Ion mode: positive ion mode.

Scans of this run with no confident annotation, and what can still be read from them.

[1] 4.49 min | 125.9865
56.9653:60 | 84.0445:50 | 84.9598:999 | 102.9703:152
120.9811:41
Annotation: Reads as calcium adduct ion (CaC3H4NO2+). (p = 0.65)

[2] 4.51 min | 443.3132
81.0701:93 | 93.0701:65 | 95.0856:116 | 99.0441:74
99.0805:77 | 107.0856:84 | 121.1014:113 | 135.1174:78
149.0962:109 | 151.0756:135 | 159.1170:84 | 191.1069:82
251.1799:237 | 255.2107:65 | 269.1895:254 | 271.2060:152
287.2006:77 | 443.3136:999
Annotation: Ranked ion formulas (unconfirmed): C26H44NaO4+ (score 0.26, explains 84%). Small ions: 159.1170 C12H15+, 151.0756 C9H11O2+, 149.0962 C10H13O+, 135.1174 C10H15+, 121.1014 C9H13+, 107.0856 C8H11+, 99.0805 C6H11O+, 99.0441 C5H7O2+, 95.0856 C7H11+, 93.0701 C7H9+, 81.0701 C6H9+.

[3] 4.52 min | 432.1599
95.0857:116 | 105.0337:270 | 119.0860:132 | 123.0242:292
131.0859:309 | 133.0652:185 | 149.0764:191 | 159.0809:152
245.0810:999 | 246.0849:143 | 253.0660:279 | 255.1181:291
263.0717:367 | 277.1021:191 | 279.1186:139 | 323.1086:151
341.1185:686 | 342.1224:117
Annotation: Best ion formula, uncertain: C26H23FNO4+. (p = 0.78).
Peaks:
- m/z 323.1086 C20H16FO3+ (C6H7NO lost)
- m/z 279.1186 C19H16FO+ (C7H7NO3 lost)
- m/z 263.0717 C14H12FO4+ (C12H11N lost)
- m/z 245.0810 C14H13O4+ (C12H10FN lost)
- m/z 149.0764 C10H10F+
- m/z 123.0242 C7H4FO+
- m/z 105.0337 C7H5O+
- m/z 95.0857 C7H11+

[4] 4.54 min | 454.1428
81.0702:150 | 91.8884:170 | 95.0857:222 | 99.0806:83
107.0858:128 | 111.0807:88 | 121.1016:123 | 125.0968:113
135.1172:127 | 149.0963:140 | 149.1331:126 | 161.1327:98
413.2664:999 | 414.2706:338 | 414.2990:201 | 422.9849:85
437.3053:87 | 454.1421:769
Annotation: Best ion formula, uncertain: C26H22FNNaO4+. This ion alone may not settle the call.

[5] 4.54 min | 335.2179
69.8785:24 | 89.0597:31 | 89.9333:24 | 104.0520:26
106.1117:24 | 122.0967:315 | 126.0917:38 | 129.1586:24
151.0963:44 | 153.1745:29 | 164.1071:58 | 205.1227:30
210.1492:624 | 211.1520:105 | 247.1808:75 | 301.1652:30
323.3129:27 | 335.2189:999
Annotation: Ranked ion formulas (unconfirmed): C15H31N2O6+ (score 0.58, explains 56%). If right, neutral C15H30N2O6, [M+H]+. If C15H31N2O6+: main product ions: 210.1492 C12H20NO2+, 205.1227 C13H17O2+, 164.1071 C10H14NO+, 151.0963 C6H15O4+, 126.0917 C7H12NO+, 122.0967 C8H12N+, 89.0597 C4H9O2+.

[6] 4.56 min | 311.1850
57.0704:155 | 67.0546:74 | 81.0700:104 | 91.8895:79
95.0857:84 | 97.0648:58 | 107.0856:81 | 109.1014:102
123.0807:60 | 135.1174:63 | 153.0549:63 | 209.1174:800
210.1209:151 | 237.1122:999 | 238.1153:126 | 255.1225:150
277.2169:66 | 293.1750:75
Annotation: Likely formula C17H26O5 ([M+H]+, ion C17H27O5+). (p = 0.84).
Peaks:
- m/z 293.1750 C17H25O4+ (H2O lost)
- m/z 255.1225 C13H19O5+ (C4H8 lost)
- m/z 237.1122 C13H17O4+ (C4H10O lost)
- m/z 209.1174 C12H17O3+ (C5H10O2 lost)
- m/z 153.0549 C8H9O3+ (C9H18O2 lost)
- m/z 135.1174 C10H15+ (C7H12O5 lost)
- m/z 123.0807 C8H11O+ (C9H16O4 lost)
- m/z 109.1014 C8H13+
- m/z 107.0856 C8H11+
- m/z 97.0648 C6H9O+
- m/z 95.0857 C7H11+
- m/z 81.0700 C6H9+
- m/z 67.0546 C5H7+
- m/z 57.0704 C4H9+

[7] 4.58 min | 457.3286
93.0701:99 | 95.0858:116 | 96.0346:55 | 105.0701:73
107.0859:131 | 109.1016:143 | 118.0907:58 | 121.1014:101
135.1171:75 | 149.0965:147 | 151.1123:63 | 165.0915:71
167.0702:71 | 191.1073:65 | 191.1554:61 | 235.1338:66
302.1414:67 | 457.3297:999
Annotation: Best ion formula, uncertain: C27H46NaO4+. This scan alone may not settle the call. (p = 0.69).
Structure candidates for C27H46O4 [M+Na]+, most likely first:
- Cc1c(C)c2c(c(C)c1O)CCC(C)(CCCC(C)CCCC(C)(O)CCC(C)O)O2 (in silico), p=0.09
- Cc1cc(O)cc2c1OC(C)(CCCC(C)CCCC(C)CCCC(CO)CO)CC2, p=0.04
- none of these, p=0.87
Peaks:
- m/z 457.3297 precursor
- m/z 235.1338 C14H19O3+
- m/z 191.1073 C12H15O2+
- m/z 167.0702 C9H11O3+
- m/z 165.0915 C10H13O2+
- m/z 151.1123 C10H15O+
- m/z 149.0965 C10H13O+
- m/z 135.1171 C10H15+
- m/z 121.1014 C9H13+
- m/z 109.1016 C8H13+
- m/z 107.0859 C8H11+
- m/z 105.0701 C8H9+
- m/z 95.0858 C7H11+
- m/z 93.0701 C7H9+

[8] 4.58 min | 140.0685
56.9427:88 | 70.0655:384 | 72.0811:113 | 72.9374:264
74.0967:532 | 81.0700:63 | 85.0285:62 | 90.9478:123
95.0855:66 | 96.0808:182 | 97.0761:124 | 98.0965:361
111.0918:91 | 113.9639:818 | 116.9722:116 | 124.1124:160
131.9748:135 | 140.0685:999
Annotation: Small ions: 72.0811 C4H10N+, 70.0655 C4H8N+.

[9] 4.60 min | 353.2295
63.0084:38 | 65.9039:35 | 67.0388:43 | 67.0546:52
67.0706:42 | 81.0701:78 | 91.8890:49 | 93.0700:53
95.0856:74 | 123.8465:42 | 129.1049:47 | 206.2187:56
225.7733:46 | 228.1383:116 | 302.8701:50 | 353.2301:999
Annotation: Best ion formula, uncertain: C18H34NaO5+. This scan alone may not settle the call.

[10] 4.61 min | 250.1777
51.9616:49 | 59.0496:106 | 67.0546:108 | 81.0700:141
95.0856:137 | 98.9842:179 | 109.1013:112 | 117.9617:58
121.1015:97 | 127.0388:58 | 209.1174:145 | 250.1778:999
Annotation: Ion formula C13H25NNaO2+; adduct and structure open. This ion alone may not settle the call. (p = 0.98).
Peaks:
- m/z 250.1778 precursor
- m/z 121.1015 C9H13+ (C4H12NNaO2 lost)
- m/z 109.1013 C8H13+ (C5H12NNaO2 lost)
- m/z 95.0856 C7H11+ (C6H14NNaO2 lost)
- m/z 81.0700 C6H9+ (C7H16NNaO2 lost)
- m/z 67.0546 C5H7+ (C8H18NNaO2 lost)
- m/z 59.0496 C3H7O+ (C10H18NNaO lost)

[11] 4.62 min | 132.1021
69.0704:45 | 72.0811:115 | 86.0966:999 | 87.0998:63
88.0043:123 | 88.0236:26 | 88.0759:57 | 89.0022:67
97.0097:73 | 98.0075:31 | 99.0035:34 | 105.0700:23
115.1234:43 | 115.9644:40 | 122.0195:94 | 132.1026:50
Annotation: [M+H]+ of C6H13NO2; a weak lead is Leucine, CC(C)CC(N)C(=O)O or something close to it. Likely class: Carboxylic acids and derivatives. (p = 0.68).
Structure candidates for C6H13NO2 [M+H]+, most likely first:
- Leucine, CC(C)CC(N)C(=O)O, p=0.68
- Isoleucine, CCC(C)C(N)C(=O)O, p=0.05
- none of these, p=0.27
Peaks:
- m/z 132.1026 precursor
- m/z 88.0759 C4H10NO+ (C2H4O lost)
- m/z 86.0966 C5H12N+ (CH2O2 lost)
- m/z 72.0811 C4H10N+ (C2H4O2 lost)
- m/z 69.0704 C5H9+ (CH5NO2 lost)

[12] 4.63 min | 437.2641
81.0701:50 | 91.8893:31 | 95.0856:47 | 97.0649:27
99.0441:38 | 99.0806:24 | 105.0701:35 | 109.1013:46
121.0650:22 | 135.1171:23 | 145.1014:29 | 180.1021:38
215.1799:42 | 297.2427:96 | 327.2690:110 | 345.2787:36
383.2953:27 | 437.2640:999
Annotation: Small ions: 145.1014 C11H13+, 135.1171 C10H15+, 121.0650 C8H9O+, 109.1013 C8H13+, 105.0701 C8H9+, 99.0806 C6H11O+, 99.0441 C5H7O2+, 97.0649 C6H9O+, 95.0856 C7H11+, 81.0701 C6H9+.

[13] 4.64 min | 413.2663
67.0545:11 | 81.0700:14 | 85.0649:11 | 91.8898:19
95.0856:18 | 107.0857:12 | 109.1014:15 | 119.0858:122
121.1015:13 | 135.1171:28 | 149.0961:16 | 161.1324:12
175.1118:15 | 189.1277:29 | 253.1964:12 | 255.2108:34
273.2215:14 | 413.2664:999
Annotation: Best ion formula, uncertain: C24H38NaO4+. (p = 0.86).
Structure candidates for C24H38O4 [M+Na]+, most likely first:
- Apocholic acid, CC(CCC(=O)O)C1CCC2=C3CCC4CC(O)CCC4(C)C3CC(O)C21C, p=0.25
- 3alpha,7beta-Dihydroxy-5beta-chol-22-en-24-oic Acid, CC(C=CC(=O)O)C1CCC2C3C(O)CC4CC(O)CCC4(C)C3CCC12C, p=0.04
- none of these, p=0.71
Peaks:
- m/z 413.2664 precursor
- m/z 273.2215 C19H29O+ (C5H9NaO3 lost)
- m/z 255.2108 C19H27+ (C5H11NaO4 lost)
- m/z 253.1964 C19H25+ (C5H13NaO4 lost)
- m/z 189.1277 C13H17O+
- m/z 175.1118 C12H15O+
- m/z 161.1324 C12H17+
- m/z 149.0961 C10H13O+
- m/z 135.1171 C10H15+
- m/z 121.1015 C9H13+
- m/z 119.0858 C9H11+
- m/z 109.1014 C8H13+
- m/z 107.0857 C8H11+
- m/z 95.0856 C7H11+
- m/z 85.0649 C5H9O+
- m/z 81.0700 C6H9+
- m/z 67.0545 C5H7+

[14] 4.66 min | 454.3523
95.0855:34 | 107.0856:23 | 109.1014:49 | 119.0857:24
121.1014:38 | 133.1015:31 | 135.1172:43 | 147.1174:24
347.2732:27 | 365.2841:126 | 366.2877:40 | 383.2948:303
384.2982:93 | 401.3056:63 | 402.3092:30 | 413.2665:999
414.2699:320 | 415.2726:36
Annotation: Best ion formula, uncertain: C26H48NO5+. This ion alone may not settle the call. Some main peaks are unassigned, so the spectrum may be mixed.

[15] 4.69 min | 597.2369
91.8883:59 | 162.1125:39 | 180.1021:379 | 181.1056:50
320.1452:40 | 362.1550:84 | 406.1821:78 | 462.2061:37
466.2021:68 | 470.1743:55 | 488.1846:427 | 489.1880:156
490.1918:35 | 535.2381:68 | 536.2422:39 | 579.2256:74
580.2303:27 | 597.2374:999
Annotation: [M+Na]+ of C33H35FN2O6; a weak lead is ortho-Hydroxyatorvastatin, CC(C)c1c(C(=O)Nc2ccccc2O)c(-c2ccccc2)c(-c2ccc(F)cc2)n1CCC(O)CC(O)CC(=O)O or something close to it. This scan alone may not settle the call. (p = 0.69).
Structure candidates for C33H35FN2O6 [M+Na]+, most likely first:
- ortho-Hydroxyatorvastatin, CC(C)c1c(C(=O)Nc2ccccc2O)c(-c2ccccc2)c(-c2ccc(F)cc2)n1CCC(O)CC(O)CC(=O)O, p=0.27
- CC(C)n1c(CCC(O)CC(O)CC(=O)O)c(-c2ccc(F)cc2)c(-c2ccccc2)c1C(=O)Nc1ccc(O)cc1, p=0.03
- none of these, p=0.70
Peaks:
- m/z 597.2374 precursor
- m/z 579.2256 C33H33FN2NaO5+ (H2O lost)
- m/z 536.2422 C32H35NNaO5+ (CFNO lost)
- m/z 535.2381 C32H33FN2NaO3+ (CH2O3 lost)
- m/z 320.1452 C21H19FNO+
- m/z 180.1021 C10H14NO2+
- m/z 162.1125 C7H16NO3+

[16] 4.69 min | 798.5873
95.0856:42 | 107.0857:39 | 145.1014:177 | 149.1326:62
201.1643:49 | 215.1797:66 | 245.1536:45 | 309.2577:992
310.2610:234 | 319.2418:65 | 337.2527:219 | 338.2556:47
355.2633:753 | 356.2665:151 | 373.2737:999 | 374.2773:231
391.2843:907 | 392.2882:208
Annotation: [2M+NH4]+ of C24H38O4; best candidate, uncertain: 12-Ketolithocholic acid, CC(CCC(=O)O)C1CCC2C3CCC4CC(O)CCC4(C)C3CC(=O)C12C. Likely class: Steroids and steroid derivatives. This ion alone may not settle the call. (p = 0.55).
Peaks:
- m/z 391.2843 C24H39O4+
- m/z 373.2737 C24H37O3+
- m/z 355.2633 C24H35O2+
- m/z 337.2527 C24H33O+
- m/z 319.2418 C24H31+
- m/z 309.2577 C23H33+
- m/z 245.1536 C16H21O2+
- m/z 215.1797 C16H23+
- m/z 201.1643 C15H21+
- m/z 149.1326 C11H17+
- m/z 145.1014 C11H13+
- m/z 95.0856 C7H11+

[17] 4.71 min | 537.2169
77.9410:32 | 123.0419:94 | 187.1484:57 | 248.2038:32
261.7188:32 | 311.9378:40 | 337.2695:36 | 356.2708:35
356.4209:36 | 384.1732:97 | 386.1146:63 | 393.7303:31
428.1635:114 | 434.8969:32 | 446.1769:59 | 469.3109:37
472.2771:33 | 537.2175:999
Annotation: Likely formula C31H31FN2O4 ([M+Na]+, ion C31H31FN2NaO4+). This ion alone may not settle the call. (p = 0.79).
Peaks:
- m/z 537.2175 precursor
- m/z 386.1146 C25H17NNaO2+ (C6H14FNO2 lost)
- m/z 187.1484 C14H19+
- m/z 123.0419 C5H8NaO2+

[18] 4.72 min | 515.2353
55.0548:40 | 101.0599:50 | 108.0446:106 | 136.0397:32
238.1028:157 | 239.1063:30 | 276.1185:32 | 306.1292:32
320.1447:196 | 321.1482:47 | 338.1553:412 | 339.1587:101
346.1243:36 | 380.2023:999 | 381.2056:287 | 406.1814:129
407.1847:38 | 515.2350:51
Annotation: Likely formula C31H31FN2O4 ([M+H]+, ion C31H32FN2O4+). (p = 0.85).
Structure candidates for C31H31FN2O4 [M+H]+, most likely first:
- CC(C)c1c(C(=O)Nc2ccc(O)cc2)c(-c2ccccc2)c(-c2ccc(F)cc2)n1CCCCC(=O)O (in silico), p=0.16
- none of these, p=0.84
Peaks:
- m/z 515.2350 precursor
- m/z 238.1028 C16H13FN+
- m/z 108.0446 C6H6NO+
- m/z 101.0599 C5H9O2+

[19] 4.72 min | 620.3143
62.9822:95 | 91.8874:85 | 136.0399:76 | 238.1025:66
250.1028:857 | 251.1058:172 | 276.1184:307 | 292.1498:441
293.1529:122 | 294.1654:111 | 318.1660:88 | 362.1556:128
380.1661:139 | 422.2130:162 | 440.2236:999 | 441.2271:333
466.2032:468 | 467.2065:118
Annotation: [M+NH4]+ of C35H39FN2O6; a weak lead is CCOc1ccc(NC(=O)c2c(-c3ccccc3)c(-c3ccc(F)cc3)n(CCC(O)CC(O)CC(=O)O)c2C(C)C)cc1 or something close to it. Likely class: Pyrroles. (p = 0.52).
Structure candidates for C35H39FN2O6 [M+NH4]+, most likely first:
- CC(C)c1c(C(=O)Nc2ccc(CCO)cc2)c(-c2ccccc2)c(-c2ccc(F)cc2)n1CCC(O)CC(O)CC(=O)O, p=0.29
- CCOc1ccc(NC(=O)c2c(-c3ccccc3)c(-c3ccc(F)cc3)n(CCC(O)CC(O)CC(=O)O)c2C(C)C)cc1, p=0.22
- CC(C)c1c(C(=O)Nc2ccc(C(C)O)cc2)c(-c2ccccc2)c(-c2ccc(F)cc2)n1CCC(O)CC(O)CC(=O)O, p=0.10
- none of these, p=0.39
Peaks:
- m/z 466.2032 C27H29FNO5+ (C8H14N2O lost)
- m/z 362.1556 C23H21FNO2+
- m/z 294.1654 C20H21FN+
- m/z 238.1025 C16H13FN+

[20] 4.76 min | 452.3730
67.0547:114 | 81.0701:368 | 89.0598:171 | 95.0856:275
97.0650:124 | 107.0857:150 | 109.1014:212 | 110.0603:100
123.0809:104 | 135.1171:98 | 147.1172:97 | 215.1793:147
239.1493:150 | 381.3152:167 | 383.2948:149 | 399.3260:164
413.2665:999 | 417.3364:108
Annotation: Best ion formula, uncertain: C27H50NO4+. (p = 0.61).
Peaks:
- m/z 417.3364 C27H45O3+ (H2O + NH3 lost)
- m/z 399.3260 C27H43O2+ (2 H2O + NH3 lost)
- m/z 381.3152 C27H41O+ (H9NO3 lost)
- m/z 215.1793 C16H23+
- m/z 147.1172 C11H15+
- m/z 135.1171 C10H15+
- m/z 123.0809 C8H11O+
- m/z 109.1014 C8H13+
- m/z 107.0857 C8H11+
- m/z 97.0650 C6H9O+
- m/z 95.0856 C7H11+
- m/z 81.0701 C6H9+
- m/z 67.0547 C5H7+

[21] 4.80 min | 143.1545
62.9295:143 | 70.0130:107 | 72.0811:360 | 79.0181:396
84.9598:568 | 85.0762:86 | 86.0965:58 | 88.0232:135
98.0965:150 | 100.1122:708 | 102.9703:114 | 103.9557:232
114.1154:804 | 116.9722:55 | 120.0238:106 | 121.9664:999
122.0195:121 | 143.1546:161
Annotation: Likely formula C8H18N2 ([M+H]+, ion C8H19N2+). Some main peaks are unassigned, so the spectrum may be mixed.

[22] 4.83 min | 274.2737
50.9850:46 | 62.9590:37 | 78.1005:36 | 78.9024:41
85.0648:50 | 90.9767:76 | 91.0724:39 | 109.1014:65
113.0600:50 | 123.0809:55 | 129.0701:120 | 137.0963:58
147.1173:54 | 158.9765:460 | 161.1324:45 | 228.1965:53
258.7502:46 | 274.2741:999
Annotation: Best ion formula, uncertain: C16H36NO2+. This scan alone may not settle the call.

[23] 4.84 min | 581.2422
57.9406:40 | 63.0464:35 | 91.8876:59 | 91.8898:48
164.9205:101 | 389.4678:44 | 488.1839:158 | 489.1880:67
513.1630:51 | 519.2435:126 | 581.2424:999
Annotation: Likely formula C33H35FN2O5 ([M+Na]+, ion C33H35FN2NaO5+).

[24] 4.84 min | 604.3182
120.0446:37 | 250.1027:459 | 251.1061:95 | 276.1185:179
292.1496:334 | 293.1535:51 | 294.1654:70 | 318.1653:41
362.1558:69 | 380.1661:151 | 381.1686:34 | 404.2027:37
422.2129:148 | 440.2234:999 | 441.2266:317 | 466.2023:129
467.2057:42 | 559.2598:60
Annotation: Likely formula C35H39FN2O5 ([M+NH4]+, ion C35H43FN3O5+). Likely class: Pyrroles. (p = 0.90).
Structure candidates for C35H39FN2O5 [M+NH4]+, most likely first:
- CCOC(=O)CC(O)CC(O)CCn1c(-c2ccc(F)cc2)c(-c2ccccc2)c(C(=O)Nc2ccccc2)c1C(C)C, p=0.13
- none of these, p=0.87
Peaks:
- m/z 559.2598 C33H36FN2O5+ (C2H7N lost)
- m/z 466.2023 C27H29FNO5+ (C8H14N2 lost)
- m/z 362.1558 C23H21FNO2+
- m/z 318.1653 C22H21FN+
- m/z 294.1654 C20H21FN+
- m/z 292.1496 C20H19FN+
- m/z 276.1185 C19H15FN+
- m/z 250.1027 C17H13FN+

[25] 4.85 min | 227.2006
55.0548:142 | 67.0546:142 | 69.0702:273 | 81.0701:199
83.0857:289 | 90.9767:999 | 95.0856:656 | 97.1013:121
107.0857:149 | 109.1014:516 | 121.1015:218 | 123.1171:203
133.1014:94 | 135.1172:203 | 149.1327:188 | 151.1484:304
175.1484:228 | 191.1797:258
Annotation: Likely formula C14H26O2 ([M+H]+, ion C14H27O2+). (p = 0.96).
Peaks:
- m/z 191.1797 C14H23+ (2 H2O lost)
- m/z 175.1484 C13H19+ (CH8O2 lost)
- m/z 151.1484 C11H19+ (C3H8O2 lost)
- m/z 149.1327 C11H17+ (C3H10O2 lost)
- m/z 123.1171 C9H15+ (C5H12O2 lost)
- m/z 121.1015 C9H13+ (C5H14O2 lost)
- m/z 109.1014 C8H13+ (C6H14O2 lost)
- m/z 107.0857 C8H11+ (C6H16O2 lost)
- m/z 97.1013 C7H13+ (C7H14O2 lost)
- m/z 95.0856 C7H11+ (C7H16O2 lost)
- m/z 83.0857 C6H11+ (C8H16O2 lost)
- m/z 81.0701 C6H9+ (C8H18O2 lost)
- m/z 69.0702 C5H9+ (C9H18O2 lost)
- m/z 67.0546 C5H7+ (C9H20O2 lost)
- m/z 55.0548 C4H7+ (C10H20O2 lost)
